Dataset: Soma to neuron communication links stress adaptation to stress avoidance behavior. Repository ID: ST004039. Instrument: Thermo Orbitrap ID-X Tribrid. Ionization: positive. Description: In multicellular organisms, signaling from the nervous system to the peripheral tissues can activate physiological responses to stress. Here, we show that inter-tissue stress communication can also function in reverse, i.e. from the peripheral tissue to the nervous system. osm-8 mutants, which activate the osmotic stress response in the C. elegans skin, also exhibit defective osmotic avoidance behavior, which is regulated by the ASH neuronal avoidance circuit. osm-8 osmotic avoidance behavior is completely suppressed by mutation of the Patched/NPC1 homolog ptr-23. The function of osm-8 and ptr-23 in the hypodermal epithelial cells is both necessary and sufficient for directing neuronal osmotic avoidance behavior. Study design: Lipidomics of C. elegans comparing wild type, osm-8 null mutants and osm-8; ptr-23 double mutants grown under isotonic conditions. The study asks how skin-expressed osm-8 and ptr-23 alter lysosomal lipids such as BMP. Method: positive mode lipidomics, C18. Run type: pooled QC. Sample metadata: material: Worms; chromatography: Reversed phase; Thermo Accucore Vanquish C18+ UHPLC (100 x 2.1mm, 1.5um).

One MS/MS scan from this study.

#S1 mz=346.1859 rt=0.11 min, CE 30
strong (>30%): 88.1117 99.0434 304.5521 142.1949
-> Ion formula probably C16H28NO7+. The spectrum may be mixed.
Fragment ions: m/z 88.1117 C5H14N+ | m/z 99.0434 C5H7O2+
